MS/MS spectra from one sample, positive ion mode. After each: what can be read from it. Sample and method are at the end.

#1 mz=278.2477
67.0547(46.04) = C5H7+
69.0702(19.20) = C5H9+
71.0858(13.06) = C5H11+
81.0701(88.04) = C6H9+
93.0699(30.30) = C7H9+
95.0494(22.83) = C6H7O+
95.0856(100.00) = C7H11+
107.0856(23.77) = C8H11+
109.1013(52.49) = C8H13+
110.0602(16.94) = C6H8NO+
121.1013(33.84) = C9H13+
123.1170(36.47) = C9H15+
133.1008(15.87) = C10H13+
135.1168(18.46) = C10H15+
137.1326(14.77) = C10H17+
149.1326(16.72) = C11H17+
161.1328(14.75) = C12H17+
173.1330(12.50)
221.1904(14.31) = C15H25O+ loss of C3H7N
243.2102(34.42) = C18H27+ loss of H2O + NH3
261.2213(55.13) = C18H29O+ loss of NH3
278.2473(62.11) = C18H32NO+ (precursor)
What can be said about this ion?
Likely the lipid FA 18:3 amide (C18H31NO, [M+H]+). (p = 0.73). RT = 7.0 min

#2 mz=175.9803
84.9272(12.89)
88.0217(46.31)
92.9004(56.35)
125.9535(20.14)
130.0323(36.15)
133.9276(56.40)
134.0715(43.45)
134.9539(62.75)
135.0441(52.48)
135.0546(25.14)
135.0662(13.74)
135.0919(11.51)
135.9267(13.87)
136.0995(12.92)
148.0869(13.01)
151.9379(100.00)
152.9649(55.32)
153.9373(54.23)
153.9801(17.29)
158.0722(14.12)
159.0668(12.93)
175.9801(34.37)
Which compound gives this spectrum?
Reads as inorganic or metal-containing ion. (p = 0.80). RT = 7.0 min

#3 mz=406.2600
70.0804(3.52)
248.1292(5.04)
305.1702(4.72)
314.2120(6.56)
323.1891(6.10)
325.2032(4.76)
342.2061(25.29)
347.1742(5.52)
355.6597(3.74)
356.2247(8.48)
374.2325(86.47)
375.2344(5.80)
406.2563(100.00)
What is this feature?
Tentative formulas, best first: C23H36NO5+ (70% of fragment height). RT = 7.0 min

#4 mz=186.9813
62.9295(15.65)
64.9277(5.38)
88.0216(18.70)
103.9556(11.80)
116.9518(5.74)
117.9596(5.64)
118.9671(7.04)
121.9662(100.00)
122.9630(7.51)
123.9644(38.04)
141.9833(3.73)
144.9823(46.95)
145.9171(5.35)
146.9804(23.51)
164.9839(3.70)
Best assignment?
Reads as inorganic or metal-containing ion. (p = 0.80). RT = 7.0 min

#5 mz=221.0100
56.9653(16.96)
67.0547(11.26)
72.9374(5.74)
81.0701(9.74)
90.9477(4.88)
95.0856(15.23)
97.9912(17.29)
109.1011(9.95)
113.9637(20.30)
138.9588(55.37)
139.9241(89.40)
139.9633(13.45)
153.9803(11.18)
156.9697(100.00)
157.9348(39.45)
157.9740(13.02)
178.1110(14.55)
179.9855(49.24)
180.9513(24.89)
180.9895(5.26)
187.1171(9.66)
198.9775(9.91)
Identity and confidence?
Reads as inorganic or metal-containing ion. (p = 0.65). RT = 7.1 min

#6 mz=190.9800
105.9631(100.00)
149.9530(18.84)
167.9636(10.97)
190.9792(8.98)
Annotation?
Reads as inorganic or metal-containing ion. (p = 0.80). RT = 7.2 min

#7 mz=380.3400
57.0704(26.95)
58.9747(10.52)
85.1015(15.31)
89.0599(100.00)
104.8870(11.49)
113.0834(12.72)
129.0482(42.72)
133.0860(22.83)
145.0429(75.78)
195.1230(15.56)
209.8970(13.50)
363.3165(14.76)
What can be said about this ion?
Fragments with one fitting formula: 133.0860 C6H13O3+, 89.0599 C4H9O2+, 85.1015 C6H13+, 57.0704 C4H9+. Often a marker: 133.0860 (polyethylene glycol unit), 89.0599 (polyethylene glycol unit); isomers are possible. RT = 7.2 min

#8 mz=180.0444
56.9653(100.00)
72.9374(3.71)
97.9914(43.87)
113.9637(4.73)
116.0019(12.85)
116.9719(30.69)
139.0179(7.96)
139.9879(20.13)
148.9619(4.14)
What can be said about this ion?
Reads as calcium adduct ion (CaC6H10N3O+). (p = 0.94). RT = 7.2 min

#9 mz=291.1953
57.0704(40.14) = C4H9+
67.0546(18.70) = C5H7+
71.0862(19.38) = C5H11+
81.0700(12.25) = C6H9+
93.0696(11.67) = C7H9+
95.0859(21.81) = C7H11+
107.0856(20.21) = C8H11+
109.1010(13.51) = C8H13+
135.0805(15.62) = C9H11O+
151.1116(16.38) = C10H15O+
163.0181(10.58)
165.0912(100.00) = C10H13O2+
171.1022(16.14) = C9H15O3+
203.0223(11.59)
227.0960(83.79)
245.1060(12.80)
245.1901(12.67) = C17H25O+ loss of CH2O2
249.2212(11.44)
252.7599(9.15)
267.0594(10.83)
269.0576(13.12)
291.1947(34.08) = C18H27O3+ (precursor)
What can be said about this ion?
Ion formula C18H27O3+; adduct and structure open. A better scan would help confirm this. (p = 0.96). RT = 7.2 min

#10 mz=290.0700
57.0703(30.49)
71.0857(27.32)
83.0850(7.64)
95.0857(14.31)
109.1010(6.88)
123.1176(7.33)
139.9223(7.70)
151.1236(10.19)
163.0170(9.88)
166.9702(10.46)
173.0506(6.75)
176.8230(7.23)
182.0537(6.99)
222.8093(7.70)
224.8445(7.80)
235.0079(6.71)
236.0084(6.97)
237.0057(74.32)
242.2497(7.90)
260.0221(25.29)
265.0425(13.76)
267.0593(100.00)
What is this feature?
Fragments with one fitting formula: 109.1010 C8H13+, 95.0857 C7H11+, 83.0850 C6H11+, 71.0857 C5H11+, 57.0703 C4H9+. RT = 7.4 min

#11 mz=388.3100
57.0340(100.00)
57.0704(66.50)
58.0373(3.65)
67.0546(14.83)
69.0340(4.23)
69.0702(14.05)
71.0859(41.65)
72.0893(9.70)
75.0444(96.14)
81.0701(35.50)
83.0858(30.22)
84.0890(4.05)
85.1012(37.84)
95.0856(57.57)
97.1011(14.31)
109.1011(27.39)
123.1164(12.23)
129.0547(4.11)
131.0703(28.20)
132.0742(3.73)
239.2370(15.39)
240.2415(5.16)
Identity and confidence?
Fragments with one fitting formula: 131.0703 C6H11O3+, 123.1164 C9H15+, 109.1011 C8H13+, 97.1011 C7H13+, 95.0856 C7H11+, 85.1012 C6H13+, 83.0858 C6H11+, 81.0701 C6H9+, 75.0444 C3H7O2+, 71.0859 C5H11+, 69.0702 C5H9+, 67.0546 C5H7+, 57.0704 C4H9+, 57.0340 C3H5O+. RT = 7.4 min

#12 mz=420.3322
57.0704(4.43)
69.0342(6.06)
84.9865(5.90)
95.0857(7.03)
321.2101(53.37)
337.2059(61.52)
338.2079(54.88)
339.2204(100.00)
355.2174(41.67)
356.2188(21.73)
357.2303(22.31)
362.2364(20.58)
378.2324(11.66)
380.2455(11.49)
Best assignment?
Best ion formula, uncertain: C22H46NO6+. This ion alone may not settle the call. Some main peaks are unassigned, so the spectrum may be mixed. RT = 7.4 min

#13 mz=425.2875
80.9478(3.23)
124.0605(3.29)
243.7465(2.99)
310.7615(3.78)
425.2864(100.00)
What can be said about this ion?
Ion formula C22H42NaO6+; adduct and structure open. This ion alone may not settle the call. RT = 7.4 min

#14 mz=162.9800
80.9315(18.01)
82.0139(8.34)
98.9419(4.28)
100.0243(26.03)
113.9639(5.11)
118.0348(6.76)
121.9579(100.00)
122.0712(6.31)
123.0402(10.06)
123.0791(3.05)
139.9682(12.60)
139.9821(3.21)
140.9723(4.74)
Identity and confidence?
Reads as inorganic or metal-containing ion. A better scan would help confirm this. (p = 0.78). RT = 7.4 min

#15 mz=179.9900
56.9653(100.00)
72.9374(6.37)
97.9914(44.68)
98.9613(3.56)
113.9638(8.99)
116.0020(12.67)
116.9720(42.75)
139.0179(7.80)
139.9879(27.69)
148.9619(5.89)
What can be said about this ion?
Reads as inorganic or metal-containing ion. (p = 0.80). RT = 7.6 min

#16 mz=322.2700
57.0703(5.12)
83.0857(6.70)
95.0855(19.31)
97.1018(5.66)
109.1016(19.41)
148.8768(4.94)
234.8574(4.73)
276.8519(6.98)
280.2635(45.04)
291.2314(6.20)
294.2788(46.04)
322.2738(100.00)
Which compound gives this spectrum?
Fragments with one fitting formula: 109.1016 C8H13+, 97.1018 C7H13+, 95.0855 C7H11+, 83.0857 C6H11+, 57.0703 C4H9+. RT = 7.6 min

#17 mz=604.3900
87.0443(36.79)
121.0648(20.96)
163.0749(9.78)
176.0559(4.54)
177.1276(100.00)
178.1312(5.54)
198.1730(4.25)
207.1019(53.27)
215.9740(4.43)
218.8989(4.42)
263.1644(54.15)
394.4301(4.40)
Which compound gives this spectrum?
Fragments with one fitting formula: 121.0648 C8H9O+, 87.0443 C4H7O2+. RT = 7.8 min

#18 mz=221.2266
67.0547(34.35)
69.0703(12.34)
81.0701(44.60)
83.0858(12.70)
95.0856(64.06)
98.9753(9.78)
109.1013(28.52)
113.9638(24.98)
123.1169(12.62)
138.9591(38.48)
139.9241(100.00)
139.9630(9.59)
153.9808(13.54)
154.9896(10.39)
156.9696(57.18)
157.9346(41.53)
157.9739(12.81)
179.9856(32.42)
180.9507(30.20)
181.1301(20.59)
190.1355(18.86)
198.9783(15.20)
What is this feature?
Ion formula C16H29+; adduct and structure open. This ion alone may not settle the call. Some main peaks are unassigned, so the spectrum may be mixed. RT = 7.8 min

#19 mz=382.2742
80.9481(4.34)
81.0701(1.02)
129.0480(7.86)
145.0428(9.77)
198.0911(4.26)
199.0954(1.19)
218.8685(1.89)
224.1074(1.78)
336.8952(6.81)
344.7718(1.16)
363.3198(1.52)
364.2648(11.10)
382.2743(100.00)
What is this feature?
Mass differences fit H2O to 364.2648. Fragments with one fitting formula: 81.0701 C6H9+. RT = 7.8 min

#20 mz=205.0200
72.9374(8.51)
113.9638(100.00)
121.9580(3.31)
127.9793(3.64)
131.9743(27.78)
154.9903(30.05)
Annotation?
Reads as inorganic or metal-containing ion. (p = 0.80). RT = 7.9 min

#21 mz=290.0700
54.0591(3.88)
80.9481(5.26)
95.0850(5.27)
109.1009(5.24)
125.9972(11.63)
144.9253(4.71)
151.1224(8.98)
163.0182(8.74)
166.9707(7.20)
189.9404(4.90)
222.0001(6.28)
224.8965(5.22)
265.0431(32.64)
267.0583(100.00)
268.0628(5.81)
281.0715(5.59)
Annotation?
Fragments with one fitting formula: 109.1009 C8H13+, 95.0850 C7H11+. RT = 7.9 min

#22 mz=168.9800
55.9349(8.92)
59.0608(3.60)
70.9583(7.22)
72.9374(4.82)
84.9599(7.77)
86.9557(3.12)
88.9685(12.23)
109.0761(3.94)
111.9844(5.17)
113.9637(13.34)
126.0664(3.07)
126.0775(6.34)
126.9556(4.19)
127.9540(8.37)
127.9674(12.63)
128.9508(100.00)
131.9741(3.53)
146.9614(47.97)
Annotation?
Reads as inorganic or metal-containing ion. (p = 0.80). RT = 8.0 min

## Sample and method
Acquired on: Q Exactive
Method: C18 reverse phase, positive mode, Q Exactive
Run type: blank
Project: ONR Primary - plasma
